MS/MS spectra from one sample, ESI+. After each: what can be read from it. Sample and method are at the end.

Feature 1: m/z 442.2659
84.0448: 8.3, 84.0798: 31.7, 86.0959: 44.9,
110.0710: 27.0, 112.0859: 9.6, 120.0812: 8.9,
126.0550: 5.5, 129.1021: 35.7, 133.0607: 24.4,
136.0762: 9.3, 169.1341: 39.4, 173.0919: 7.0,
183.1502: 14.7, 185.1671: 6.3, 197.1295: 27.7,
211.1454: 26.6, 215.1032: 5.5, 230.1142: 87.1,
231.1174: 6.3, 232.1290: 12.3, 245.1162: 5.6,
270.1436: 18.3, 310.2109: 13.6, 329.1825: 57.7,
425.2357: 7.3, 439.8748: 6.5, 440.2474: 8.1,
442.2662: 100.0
Likely formula C20H35N5O6 ([M+H]+, ion C20H36N5O6+). RT = 2.2 min.
Peak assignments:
84.0448 C4H6NO+
86.0959 C5H12N+
110.0710 C5H8N3+
120.0812 C8H10N+
126.0550 C6H8NO2+
129.1021 C6H13N2O+
133.0607 C4H9N2O3+
136.0762 C8H10NO+
169.1341 C9H17N2O+
173.0919 C7H13N2O3+
183.1502 C10H19N2O+
197.1295 C10H17N2O2+
211.1454 C11H19N2O2+
215.1032 C9H15N2O4+
230.1142 C9H16N3O4+
232.1290 C9H18N3O4+
270.1436 C12H20N3O4+
329.1825 C14H25N4O5+
442.2662 precursor

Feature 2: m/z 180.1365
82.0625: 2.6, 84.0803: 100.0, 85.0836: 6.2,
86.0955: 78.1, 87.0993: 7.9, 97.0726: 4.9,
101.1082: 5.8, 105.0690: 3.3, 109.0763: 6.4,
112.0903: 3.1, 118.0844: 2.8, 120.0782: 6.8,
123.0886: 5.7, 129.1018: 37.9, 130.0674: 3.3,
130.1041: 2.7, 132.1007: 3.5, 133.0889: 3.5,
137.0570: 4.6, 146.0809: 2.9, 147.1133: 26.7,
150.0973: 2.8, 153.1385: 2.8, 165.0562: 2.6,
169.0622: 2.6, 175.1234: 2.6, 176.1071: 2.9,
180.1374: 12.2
Fragments with one fitting formula: 109.0763 C6H9N2+, 101.1082 C5H13N2+, 84.0803 C5H10N+. Possible markers: 84.0803 (lysine or pipecolate immonium). RT = 2.2 min

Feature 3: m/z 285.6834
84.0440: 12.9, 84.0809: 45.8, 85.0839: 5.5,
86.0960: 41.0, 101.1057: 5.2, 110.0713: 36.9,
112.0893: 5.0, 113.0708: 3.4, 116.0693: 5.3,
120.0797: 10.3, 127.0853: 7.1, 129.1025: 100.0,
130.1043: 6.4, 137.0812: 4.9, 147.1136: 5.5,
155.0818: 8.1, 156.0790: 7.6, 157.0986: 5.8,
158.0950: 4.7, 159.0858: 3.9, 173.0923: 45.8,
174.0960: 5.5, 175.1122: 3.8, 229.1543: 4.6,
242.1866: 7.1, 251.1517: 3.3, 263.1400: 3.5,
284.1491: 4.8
Fragments with one fitting formula: 84.0809 C5H10N+, 84.0440 C4H6NO+. Possible markers: 84.0809 (lysine or pipecolate immonium). RT = 2.2 min

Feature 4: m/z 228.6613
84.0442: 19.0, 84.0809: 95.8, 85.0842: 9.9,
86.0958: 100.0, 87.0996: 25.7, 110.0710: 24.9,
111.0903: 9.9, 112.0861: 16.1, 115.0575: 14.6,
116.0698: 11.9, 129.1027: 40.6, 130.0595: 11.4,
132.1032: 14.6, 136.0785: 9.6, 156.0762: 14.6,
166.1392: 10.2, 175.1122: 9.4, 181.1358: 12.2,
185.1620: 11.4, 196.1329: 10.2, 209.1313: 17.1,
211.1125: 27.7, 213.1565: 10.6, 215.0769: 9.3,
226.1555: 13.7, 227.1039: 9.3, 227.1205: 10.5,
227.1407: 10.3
Unknown. RT = 2.1 min

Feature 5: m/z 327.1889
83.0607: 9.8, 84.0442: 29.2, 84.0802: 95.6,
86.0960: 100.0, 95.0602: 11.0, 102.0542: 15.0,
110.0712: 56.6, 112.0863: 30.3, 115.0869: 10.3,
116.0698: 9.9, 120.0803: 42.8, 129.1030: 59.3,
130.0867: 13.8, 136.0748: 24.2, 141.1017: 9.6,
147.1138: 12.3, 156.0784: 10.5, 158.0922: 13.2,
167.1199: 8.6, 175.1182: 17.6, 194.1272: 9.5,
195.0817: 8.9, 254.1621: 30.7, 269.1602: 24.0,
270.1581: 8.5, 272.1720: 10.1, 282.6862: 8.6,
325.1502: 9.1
Fragments with one fitting formula: 129.1030 C6H13N2O+, 120.0803 C8H10N+, 116.0698 C5H10NO2+, 115.0869 C5H11N2O+, 112.0863 C5H10N3+, 110.0712 C5H8N3+, 102.0542 C4H8NO2+, 95.0602 C5H7N2+, 86.0960 C5H12N+, 84.0802 C5H10N+, 84.0442 C4H6NO+, 83.0607 C4H7N2+. Possible markers: 120.0803 (phenylalanine immonium), 110.0712 (histidine immonium), 86.0960 (leucine or isoleucine immonium). RT = 2.2 min

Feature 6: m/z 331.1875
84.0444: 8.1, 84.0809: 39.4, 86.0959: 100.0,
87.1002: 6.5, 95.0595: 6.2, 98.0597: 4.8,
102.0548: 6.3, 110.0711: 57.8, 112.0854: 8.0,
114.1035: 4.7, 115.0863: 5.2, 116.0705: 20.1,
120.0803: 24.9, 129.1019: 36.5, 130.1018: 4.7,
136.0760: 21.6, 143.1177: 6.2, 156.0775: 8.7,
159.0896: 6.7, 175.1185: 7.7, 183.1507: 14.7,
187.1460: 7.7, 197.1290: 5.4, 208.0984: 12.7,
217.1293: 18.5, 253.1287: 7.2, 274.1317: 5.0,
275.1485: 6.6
Fragments with one fitting formula: 120.0803 C8H10N+, 116.0705 C5H10NO2+, 115.0863 C5H11N2O+, 110.0711 C5H8N3+, 102.0548 C4H8NO2+, 86.0959 C5H12N+, 84.0809 C5H10N+, 84.0444 C4H6NO+. Possible markers: 120.0803 (phenylalanine immonium), 110.0711 (histidine immonium), 86.0959 (leucine or isoleucine immonium). RT = 2.3 min

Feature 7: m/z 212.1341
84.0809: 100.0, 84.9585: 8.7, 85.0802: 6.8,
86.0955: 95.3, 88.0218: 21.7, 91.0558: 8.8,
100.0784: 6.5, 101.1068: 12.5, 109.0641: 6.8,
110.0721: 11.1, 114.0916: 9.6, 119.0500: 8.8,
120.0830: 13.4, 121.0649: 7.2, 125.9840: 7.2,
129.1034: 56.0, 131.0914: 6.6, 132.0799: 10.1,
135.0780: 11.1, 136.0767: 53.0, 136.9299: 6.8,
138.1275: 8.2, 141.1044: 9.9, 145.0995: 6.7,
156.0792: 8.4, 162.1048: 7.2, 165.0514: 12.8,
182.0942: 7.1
Fragments with one fitting formula: 138.1275 C9H16N+. RT = 2.2 min

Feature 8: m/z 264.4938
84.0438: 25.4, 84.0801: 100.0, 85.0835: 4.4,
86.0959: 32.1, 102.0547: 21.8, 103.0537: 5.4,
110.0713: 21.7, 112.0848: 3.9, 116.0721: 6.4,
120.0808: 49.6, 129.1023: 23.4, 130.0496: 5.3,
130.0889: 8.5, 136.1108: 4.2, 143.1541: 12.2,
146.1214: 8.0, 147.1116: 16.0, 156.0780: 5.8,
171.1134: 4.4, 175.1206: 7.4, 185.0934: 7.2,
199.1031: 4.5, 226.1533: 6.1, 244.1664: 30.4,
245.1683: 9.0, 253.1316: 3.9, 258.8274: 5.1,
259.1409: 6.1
No confident match or formula. RT = 2.2 min

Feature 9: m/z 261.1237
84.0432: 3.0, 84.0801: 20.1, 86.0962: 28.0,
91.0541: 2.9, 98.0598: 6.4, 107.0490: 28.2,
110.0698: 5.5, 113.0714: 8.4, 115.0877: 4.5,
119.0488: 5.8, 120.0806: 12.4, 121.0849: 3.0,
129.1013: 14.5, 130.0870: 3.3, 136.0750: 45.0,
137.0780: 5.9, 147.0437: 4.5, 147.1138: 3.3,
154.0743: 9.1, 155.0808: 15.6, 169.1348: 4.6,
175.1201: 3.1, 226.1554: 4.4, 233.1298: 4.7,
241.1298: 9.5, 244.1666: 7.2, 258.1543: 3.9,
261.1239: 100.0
[M+H]+ of C14H16N2O3; a weak lead is cyclo(tyrosyl-prolyl), O=C1NC(Cc2ccc(O)cc2)C(=O)N2CCCC12 or something close to it. Class: Carboxylic acids and derivatives. RT = 2.3 min.
Peak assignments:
84.0801 C5H10N+
86.0962 C5H12N+
91.0541 C7H7+
98.0598 C5H8NO+
107.0490 C7H7O+
113.0714 C5H9N2O+
115.0877 C5H11N2O+
119.0488 C8H7O+
120.0806 C8H10N+
130.0870 C6H12NO2+
136.0750 C8H10NO+
147.0437 C9H7O2+
154.0743 C7H10N2O2+•
155.0808 C7H11N2O2+
233.1298 C13H17N2O2+ loss of CO
261.1239 precursor
Structure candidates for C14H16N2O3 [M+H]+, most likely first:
cyclo(tyrosyl-prolyl), O=C1NC(Cc2ccc(O)cc2)C(=O)N2CCCC12, p=67%
not listed, p=33%

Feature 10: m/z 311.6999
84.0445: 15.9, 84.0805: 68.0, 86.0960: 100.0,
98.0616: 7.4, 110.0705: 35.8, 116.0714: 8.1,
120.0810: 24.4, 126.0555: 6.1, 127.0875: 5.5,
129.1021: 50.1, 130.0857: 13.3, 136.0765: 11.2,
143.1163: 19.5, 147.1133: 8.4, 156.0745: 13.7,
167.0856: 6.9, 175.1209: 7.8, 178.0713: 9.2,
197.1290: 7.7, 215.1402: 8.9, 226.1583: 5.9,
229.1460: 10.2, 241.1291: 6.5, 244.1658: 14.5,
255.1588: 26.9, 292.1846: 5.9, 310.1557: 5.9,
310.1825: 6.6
Fragments with one fitting formula: 86.0960 C5H12N+, 84.0805 C5H10N+, 84.0445 C4H6NO+. Possible markers: 86.0960 (leucine or isoleucine immonium), 84.0805 (lysine or pipecolate immonium), 84.0445 (glutamate or glutamine fragment). RT = 2.2 min

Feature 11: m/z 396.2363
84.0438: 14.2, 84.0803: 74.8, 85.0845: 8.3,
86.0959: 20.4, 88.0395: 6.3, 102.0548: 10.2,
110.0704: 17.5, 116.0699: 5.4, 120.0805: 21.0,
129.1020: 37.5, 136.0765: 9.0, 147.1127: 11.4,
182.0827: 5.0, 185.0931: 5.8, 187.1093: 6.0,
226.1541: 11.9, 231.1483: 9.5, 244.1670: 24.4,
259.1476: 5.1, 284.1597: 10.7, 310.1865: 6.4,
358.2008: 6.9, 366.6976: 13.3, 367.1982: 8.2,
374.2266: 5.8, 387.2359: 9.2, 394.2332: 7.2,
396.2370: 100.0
Fragments with one fitting formula: 147.1127 C6H15N2O2+, 136.0765 C8H10NO+, 120.0805 C8H10N+, 116.0699 C5H10NO2+, 102.0548 C4H8NO2+, 88.0395 C3H6NO2+, 86.0959 C5H12N+, 84.0803 C5H10N+, 84.0438 C4H6NO+. Possible markers: 120.0805 (phenylalanine immonium), 86.0959 (leucine or isoleucine immonium), 84.0803 (lysine or pipecolate immonium). RT = 2.2 min

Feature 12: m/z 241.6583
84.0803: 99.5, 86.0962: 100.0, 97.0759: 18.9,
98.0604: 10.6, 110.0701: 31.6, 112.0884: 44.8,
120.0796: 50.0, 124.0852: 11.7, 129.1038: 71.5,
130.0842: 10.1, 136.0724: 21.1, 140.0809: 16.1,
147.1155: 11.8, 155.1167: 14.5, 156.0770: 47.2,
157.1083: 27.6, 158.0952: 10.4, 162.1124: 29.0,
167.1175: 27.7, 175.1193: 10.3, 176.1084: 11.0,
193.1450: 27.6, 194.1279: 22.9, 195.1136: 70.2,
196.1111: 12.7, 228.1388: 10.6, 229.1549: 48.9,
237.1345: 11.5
Not annotated. RT = 2.3 min

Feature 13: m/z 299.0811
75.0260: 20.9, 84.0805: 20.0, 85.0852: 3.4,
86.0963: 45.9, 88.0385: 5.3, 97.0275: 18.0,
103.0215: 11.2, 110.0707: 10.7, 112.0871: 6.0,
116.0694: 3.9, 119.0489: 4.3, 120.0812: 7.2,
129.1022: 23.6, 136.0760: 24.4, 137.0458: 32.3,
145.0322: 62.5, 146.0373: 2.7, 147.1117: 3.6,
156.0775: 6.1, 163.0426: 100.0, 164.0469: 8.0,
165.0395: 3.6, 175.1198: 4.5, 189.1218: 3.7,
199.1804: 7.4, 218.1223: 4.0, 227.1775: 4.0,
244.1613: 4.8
[M+H]+ of C11H14N4O4S, probably 5'-Methylthioinosine, CSCC1OC(n2cnc3c(=O)[nH]cnc32)C(O)C1O. RT = 2.2 min.
Peak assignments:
75.0260 C3H7S+
84.0805 C5H10N+
86.0963 C5H12N+
97.0275 C3H3N3O+•
103.0215 C4H7OS+
110.0707 C5H8N3+
112.0871 C5H10N3+
119.0489 C8H7O+
120.0812 C8H10N+
136.0760 C8H10NO+
137.0458 C5H5N4O+ from *n1cnc2c(=O)[nH]cnc21
145.0322 C6H9O2S+
156.0775 C6H10N3O2+
163.0426 C6H11O3S+ from *C1OC(CSC)C(O)C1O
Structure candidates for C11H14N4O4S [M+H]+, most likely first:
5'-Methylthioinosine, CSCC1OC(n2cnc3c(=O)[nH]cnc32)C(O)C1O, p=75%
not listed, p=25%

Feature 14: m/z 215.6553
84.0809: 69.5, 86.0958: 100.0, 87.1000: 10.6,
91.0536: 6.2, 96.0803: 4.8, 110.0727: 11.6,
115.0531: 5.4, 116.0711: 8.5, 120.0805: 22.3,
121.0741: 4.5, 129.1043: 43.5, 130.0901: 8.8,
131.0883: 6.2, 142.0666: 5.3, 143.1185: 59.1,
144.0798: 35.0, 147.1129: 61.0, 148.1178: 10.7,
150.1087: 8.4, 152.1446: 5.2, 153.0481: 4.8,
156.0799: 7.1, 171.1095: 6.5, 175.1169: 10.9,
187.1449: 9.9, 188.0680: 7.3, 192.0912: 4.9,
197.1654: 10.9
Unassigned. RT = 2.3 min

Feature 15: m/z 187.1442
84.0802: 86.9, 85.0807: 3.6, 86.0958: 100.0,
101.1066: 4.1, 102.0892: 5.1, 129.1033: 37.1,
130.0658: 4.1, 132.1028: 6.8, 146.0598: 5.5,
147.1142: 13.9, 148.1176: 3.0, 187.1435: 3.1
Likely formula C9H18N2O2 ([M+H]+, ion C9H19N2O2+). RT = 2.4 min.
Peak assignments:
84.0802 C5H10N+
86.0958 C5H12N+
101.1066 C5H13N2+ loss of C4H6O2
129.1033 C6H13N2O+ loss of C3H6O
132.1028 C6H14NO2+ loss of C3H5N
187.1435 precursor

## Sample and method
Source: Eggerthella lenta
MS platform: maXis
Preparation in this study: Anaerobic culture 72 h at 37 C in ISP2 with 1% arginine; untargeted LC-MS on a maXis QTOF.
Strain: W1BHI6
Medium: ISP2 with 1% arginine
Setting: anaerobic, 37 C
Method: maXis
Time: 72 h
Dataset: UCSF E lenta cultures of 30 isolates
Keywords: culture
